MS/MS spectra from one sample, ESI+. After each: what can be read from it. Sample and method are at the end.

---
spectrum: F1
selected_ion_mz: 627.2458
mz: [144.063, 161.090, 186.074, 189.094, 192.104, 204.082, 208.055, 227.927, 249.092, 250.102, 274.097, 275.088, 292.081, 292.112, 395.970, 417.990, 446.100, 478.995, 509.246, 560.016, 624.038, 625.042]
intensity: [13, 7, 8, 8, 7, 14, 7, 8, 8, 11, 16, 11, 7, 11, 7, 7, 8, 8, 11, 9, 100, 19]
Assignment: Small ions: 161.090 C6H13N2O3+. No confident formula. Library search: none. Elutes at 1.4 min.

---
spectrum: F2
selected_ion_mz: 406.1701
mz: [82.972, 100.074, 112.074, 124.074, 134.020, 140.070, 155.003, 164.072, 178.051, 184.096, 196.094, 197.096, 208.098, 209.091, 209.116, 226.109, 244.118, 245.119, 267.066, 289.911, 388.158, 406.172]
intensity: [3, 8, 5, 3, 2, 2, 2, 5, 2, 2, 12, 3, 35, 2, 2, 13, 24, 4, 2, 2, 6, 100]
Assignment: Precursor loses H2O to 388.158, C6H10O5 to 244.118. Small ions: 140.070 C7H10NO2+. No confident formula. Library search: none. Elutes at 1.5 min.

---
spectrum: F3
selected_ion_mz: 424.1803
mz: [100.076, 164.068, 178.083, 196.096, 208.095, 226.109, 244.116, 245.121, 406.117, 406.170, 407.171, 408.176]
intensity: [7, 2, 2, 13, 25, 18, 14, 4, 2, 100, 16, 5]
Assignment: Ion C17H30NO11+, likely [M+H]+ of C17H29NO11; structure open. Likely class: Organooxygen compounds. This scan alone may not settle the call. Elutes at 1.5 min.
Peak assignments: 100.076 C5H10NO+; 196.096 C10H14NO3+; 208.095 C11H14NO3+; 244.116 C11H18NO5+; 406.170 C17H28NO10+ (H2O lost)

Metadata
Organism: Homo sapiens
Acquired on: maXis
Preparation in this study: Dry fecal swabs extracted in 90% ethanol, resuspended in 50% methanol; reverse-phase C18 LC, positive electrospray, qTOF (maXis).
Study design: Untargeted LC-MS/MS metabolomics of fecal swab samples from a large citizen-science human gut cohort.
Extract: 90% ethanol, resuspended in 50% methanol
Material: feces
Data set: AmericanGut3K dataset
